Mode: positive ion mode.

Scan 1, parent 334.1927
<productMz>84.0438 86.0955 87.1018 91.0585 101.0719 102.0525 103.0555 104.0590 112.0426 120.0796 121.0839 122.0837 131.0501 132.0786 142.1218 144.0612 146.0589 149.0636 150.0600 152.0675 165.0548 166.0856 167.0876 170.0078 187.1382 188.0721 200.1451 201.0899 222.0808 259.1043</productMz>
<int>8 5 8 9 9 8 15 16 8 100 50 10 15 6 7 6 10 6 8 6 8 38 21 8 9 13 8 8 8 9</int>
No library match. Formula: undetermined. Low-mass fragments fit 101.0719 C4H9N2O+, 86.0955 C5H12N+, 84.0438 C4H6NO+. Retention 0.8 min.

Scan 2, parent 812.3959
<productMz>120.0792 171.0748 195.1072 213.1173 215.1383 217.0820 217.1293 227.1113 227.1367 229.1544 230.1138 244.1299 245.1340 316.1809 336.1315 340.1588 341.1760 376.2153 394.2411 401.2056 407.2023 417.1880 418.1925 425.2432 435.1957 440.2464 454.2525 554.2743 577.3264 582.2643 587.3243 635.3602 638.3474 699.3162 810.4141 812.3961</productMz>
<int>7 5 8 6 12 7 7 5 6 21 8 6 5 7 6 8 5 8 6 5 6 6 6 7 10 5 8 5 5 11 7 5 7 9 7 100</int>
Tentative composition C41H55N7NaO9+. This ion alone may not settle the call. Retention 4.2 min.
Annotated peaks: 812.3961 C41H55N7NaO9+ (precursor); 195.1072 C5H15N4O4+

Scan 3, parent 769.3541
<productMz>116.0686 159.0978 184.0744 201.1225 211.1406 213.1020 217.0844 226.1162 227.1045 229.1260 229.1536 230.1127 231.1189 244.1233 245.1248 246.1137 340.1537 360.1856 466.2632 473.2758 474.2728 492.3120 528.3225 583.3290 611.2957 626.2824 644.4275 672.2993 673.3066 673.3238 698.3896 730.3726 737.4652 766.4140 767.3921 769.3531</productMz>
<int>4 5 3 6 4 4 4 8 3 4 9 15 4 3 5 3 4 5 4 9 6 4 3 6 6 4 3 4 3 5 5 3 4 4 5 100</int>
C39H50N6NaO9+; most likely C39H50N6O9 as [M+Na]+. No structure assigned. This ion alone may not settle the call. Retention 4.5 min.
Annotated peaks: 769.3531 C39H50N6NaO9+ (precursor); 244.1233 C5H18N5O6+; 213.1020 C13H13N2O+; 201.1225 C9H17N2O3+; 184.0744 C12H10NO+

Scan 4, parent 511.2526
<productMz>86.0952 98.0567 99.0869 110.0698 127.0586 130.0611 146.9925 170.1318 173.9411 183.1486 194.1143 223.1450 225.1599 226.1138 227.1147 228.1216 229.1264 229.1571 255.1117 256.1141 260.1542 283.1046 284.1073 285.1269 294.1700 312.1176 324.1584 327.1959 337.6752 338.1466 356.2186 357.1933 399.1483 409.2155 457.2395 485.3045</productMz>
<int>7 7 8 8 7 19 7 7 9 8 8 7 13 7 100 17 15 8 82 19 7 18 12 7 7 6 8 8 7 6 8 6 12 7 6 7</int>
C27H35N4O6+; most likely C27H34N4O6 as [M+H]+. No structure assigned. A better scan would help confirm this. Retention 4.7 min.
Annotated peaks: 457.2395 C24H33N4O5+ (C3H2O lost); 327.1959 C21H27O3+; 324.1584 C20H22NO3+; 312.1176 C13H18N3O6+; 294.1700 C16H24NO4+; 285.1269 C21H17O+; 255.1117 C15H15N2O2+; 229.1571 C16H21O+; 228.1216 C11H18NO4+; 225.1599 C12H21N2O2+; 223.1450 C12H19N2O2+; 183.1486 C10H19N2O+; 146.9925 C4H3O6+; 130.0611 C4H8N3O2+; 110.0698 C5H8N3+; 86.0952 C5H12N+

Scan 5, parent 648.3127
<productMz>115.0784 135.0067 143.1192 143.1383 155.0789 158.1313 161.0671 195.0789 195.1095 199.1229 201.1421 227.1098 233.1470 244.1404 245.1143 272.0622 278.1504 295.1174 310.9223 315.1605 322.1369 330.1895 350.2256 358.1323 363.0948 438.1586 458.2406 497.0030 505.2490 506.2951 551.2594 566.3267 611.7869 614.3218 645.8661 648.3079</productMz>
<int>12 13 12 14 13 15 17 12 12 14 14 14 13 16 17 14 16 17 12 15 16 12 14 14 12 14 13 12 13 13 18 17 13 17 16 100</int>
Tentative composition C31H43N7NaO7+. This ion alone may not settle the call. Retention 4.9 min.
Annotated peaks: 648.3079 C31H43N7NaO7+ (precursor); 199.1229 C13H15N2+; 155.0789 C5H12N2NaO2+

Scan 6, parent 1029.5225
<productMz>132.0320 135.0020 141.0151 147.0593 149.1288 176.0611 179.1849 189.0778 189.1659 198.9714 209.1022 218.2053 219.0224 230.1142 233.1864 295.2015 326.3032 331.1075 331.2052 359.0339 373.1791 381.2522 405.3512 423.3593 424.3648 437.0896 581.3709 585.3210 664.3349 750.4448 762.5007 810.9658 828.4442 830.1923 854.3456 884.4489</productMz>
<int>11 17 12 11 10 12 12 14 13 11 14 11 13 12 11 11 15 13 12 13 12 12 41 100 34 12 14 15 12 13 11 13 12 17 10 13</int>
[M+H]+ of C51H80O21; a weak lead is 3-(4'O-Malonyl)Rha(1-2)Gal(1-2)GluA-Soyasaponenol B( NMR), CC1OC(OC2C(OC3C(OC4CCC5(C)C(CCC6(C)C5CC=C5C7CC(C)(C)CC(O)C7(C)CCC56C)C4(C)CO)OC(C(=O)O)C(O)C3O)OC(CO)C(O)C2O)C(O)C(O)C1OC(=O)CC(=O)O or something close to it. Retention 5.3 min.
Candidates for C51H80O21 [M+H]+, with the chance of each: 0.43 3-(4'O-Malonyl)Rha(1-2)Gal(1-2)GluA-Soyasaponenol B( NMR), CC1OC(OC2C(OC3C(OC4CCC5(C)C(CCC6(C)C5CC=C5C7CC(C)(C)CC(O)C7(C)CCC56C)C4(C)CO)OC(C(=O)O)C(O)C3O)OC(CO)C(O)C2O)C(O)C(O)C1OC(=O)CC(=O)O; 0.18 Pisumsaponin I, CC1OC(OC2C(OC3C(OC4CCC5(C)C(CCC6(C)C5CC=C5C7CC(C)(C)CC(OC(=O)CC(=O)O)C7(C)CCC56C)C4(C)CO)OC(C(=O)O)C(O)C3O)OC(CO)C(O)C2O)C(O)C(O)C1O; 0.39 not listed
Annotated peaks: 585.3210 C30H49O11+; 581.3709 C32H53O9+; 437.0896 C16H21O14+; 423.3593 C30H47O+; 405.3512 C30H45+; 373.1791 C25H25O3+; 331.2052 C24H27O+; 209.1022 C8H17O6+; 198.9714 C3H3O10+

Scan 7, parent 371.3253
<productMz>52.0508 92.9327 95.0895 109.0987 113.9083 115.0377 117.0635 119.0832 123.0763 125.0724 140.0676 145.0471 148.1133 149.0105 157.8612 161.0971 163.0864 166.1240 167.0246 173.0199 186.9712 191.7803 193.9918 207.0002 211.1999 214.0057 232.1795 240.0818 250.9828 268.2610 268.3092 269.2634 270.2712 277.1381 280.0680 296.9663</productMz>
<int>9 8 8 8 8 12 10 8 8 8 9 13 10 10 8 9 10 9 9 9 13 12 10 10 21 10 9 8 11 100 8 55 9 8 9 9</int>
The ion is C21H43N2O3+. A better scan would help confirm this. Retention 6.0 min.

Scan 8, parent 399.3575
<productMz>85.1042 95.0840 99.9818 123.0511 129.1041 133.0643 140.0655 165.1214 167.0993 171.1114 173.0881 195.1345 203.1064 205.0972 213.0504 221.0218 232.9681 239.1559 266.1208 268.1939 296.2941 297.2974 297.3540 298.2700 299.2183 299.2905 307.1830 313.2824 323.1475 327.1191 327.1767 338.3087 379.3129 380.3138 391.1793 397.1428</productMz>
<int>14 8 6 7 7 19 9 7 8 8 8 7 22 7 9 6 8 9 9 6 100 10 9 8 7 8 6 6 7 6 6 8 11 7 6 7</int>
C23H47N2O3+; most likely C23H46N2O3 as [M+H]+. No structure assigned. Retention 6.7 min.
Candidates for C23H46N2O3 [M+H]+, with the chance of each: 0.49 pendecamaine, CCCCCCCCCCCCCCCC(=O)NCCC[N+](C)(C)CC(=O)[O-]; 0.51 not listed
Annotated peaks: 313.2824 C18H37N2O2+ (C5H10O lost); 296.2941 C19H38NO+; 171.1114 C8H15N2O2+; 165.1214 C6H17N2O3+; 133.0643 C9H9O+; 95.0840 C7H11+

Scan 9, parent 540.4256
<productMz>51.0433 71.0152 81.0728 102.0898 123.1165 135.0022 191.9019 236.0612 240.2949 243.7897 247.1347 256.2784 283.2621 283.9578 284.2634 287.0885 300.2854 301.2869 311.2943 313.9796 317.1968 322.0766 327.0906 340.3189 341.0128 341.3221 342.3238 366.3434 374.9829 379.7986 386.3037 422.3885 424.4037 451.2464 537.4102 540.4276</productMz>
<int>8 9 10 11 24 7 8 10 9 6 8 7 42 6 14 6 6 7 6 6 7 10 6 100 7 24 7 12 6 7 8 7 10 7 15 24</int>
Tentative composition C31H58NO6+. Retention 7.8 min.
Annotated peaks: 540.4276 C31H58NO6+ (precursor); 340.3189 C21H42NO2+; 317.1968 C16H29O6+; 311.2943 C20H39O2+; 301.2869 C22H37+; 283.2621 C18H35O2+; 123.1165 C9H15+; 102.0898 C5H12NO+

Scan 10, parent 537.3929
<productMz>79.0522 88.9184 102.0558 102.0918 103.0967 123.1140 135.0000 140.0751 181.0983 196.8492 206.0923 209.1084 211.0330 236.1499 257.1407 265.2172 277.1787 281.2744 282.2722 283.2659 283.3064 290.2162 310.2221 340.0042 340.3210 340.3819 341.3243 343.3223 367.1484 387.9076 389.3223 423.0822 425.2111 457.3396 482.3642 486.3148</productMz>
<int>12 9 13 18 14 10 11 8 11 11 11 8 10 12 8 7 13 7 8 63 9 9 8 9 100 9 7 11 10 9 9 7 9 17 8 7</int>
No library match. Formula: undetermined. Low-mass fragments fit 103.0967 C3H11N4+, 102.0918 C5H12NO+, 102.0558 C4H8NO2+. Retention 7.9 min.

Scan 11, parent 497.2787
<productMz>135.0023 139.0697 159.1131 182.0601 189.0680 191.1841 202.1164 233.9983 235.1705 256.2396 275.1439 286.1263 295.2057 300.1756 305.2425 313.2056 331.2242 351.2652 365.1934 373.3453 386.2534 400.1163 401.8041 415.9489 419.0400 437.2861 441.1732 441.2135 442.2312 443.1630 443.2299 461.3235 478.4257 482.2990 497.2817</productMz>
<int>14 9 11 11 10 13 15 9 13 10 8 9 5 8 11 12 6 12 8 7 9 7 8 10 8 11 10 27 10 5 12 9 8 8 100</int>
Tentative composition C28H43NaO4P+. This ion alone may not settle the call. Retention 8.3 min.

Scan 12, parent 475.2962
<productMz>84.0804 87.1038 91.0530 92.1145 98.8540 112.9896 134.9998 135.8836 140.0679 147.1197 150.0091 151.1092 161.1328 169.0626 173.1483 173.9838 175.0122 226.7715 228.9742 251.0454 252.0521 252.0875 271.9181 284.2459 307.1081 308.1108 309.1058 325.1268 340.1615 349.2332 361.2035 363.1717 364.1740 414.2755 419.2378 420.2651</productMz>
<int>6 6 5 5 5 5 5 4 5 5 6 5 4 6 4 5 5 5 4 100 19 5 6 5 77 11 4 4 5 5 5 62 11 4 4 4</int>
Tentatively bis(2,4-ditert-butylphenyl) hydrogen phosphate, CC(C)(C)c1ccc(OP(=O)(O)Oc2ccc(C(C)(C)C)cc2C(C)(C)C)c(C(C)(C)C)c1 (C28H43O4P, [M+H]+). Retention 8.3 min.
Candidates for C28H43O4P [M+H]+, with the chance of each: 0.67 bis(2,4-ditert-butylphenyl) hydrogen phosphate, CC(C)(C)c1ccc(OP(=O)(O)Oc2ccc(C(C)(C)C)cc2C(C)(C)C)c(C(C)(C)C)c1; 0.33 not listed
Annotated peaks: 363.1717 C20H28O4P+; 307.1081 C16H20O4P+; 251.0454 C12H12O4P+; 169.0626 C5H14O4P+; 91.0530 C7H7+

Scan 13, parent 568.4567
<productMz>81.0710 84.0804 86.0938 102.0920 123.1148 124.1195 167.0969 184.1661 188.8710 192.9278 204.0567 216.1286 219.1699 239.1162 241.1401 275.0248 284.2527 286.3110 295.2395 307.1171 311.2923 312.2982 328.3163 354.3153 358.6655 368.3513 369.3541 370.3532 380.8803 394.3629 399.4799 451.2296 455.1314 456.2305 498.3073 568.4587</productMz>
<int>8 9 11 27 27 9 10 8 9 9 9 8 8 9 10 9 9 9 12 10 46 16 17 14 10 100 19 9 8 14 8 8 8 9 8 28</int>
Tentative composition C33H62NO6+. Retention 8.5 min.
Annotated peaks: 568.4587 C33H62NO6+ (precursor); 368.3513 C23H46NO2+; 311.2923 C20H39O2+; 295.2395 C22H31+; 286.3110 C18H40NO+; 102.0920 C5H12NO+; 84.0804 C5H10N+

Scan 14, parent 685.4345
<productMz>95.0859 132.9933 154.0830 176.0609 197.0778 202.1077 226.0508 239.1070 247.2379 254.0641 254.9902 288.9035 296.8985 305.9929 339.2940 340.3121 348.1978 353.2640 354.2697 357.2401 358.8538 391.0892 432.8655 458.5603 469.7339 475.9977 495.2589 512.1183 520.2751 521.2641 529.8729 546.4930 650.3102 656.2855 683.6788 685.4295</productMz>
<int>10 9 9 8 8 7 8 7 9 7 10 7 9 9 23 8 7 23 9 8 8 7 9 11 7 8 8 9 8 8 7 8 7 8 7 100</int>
The ion is C42H63NaO4P+. This ion alone may not settle the call. Retention 8.6 min.

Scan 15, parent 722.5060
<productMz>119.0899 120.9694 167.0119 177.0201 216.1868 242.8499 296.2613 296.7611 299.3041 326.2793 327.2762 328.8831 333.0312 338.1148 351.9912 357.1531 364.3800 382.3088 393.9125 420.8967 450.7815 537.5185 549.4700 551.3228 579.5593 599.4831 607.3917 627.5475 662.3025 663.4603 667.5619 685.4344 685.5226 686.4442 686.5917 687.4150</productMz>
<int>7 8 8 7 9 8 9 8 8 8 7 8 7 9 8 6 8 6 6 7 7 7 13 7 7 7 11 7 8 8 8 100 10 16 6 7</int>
Tentative composition C39H74NNaO7P+. This ion alone may not settle the call. Some main peaks are unassigned, so the spectrum may be mixed. Retention 9.0 min.

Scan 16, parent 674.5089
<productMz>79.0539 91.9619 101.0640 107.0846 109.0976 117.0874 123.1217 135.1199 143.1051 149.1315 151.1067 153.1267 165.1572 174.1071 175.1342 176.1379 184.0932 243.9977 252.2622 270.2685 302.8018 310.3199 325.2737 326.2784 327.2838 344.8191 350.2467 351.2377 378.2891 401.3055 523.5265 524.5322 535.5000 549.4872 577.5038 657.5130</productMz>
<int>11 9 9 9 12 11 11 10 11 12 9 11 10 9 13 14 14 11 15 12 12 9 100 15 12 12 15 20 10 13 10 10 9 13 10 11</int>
Tentative composition C37H73NO7P+. A better scan would help confirm this. Retention 9.2 min.
Annotated peaks: 549.4872 C35H65O4+; 325.2737 C20H37O3+; 153.1267 C10H17O+; 149.1315 C11H17+; 143.1051 C8H15O2+; 107.0846 C8H11+; 79.0539 C6H7+

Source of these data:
Study organism: Homo sapiens
MS platform: maXis
Preparation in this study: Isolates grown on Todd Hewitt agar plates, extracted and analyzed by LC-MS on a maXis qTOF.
Sample metadata: medium: Todd Hewitt agar; material: clinical isolate from cystic fibrosis patient
Dataset: CF Strains Todd Hewitt Agar
MassIVE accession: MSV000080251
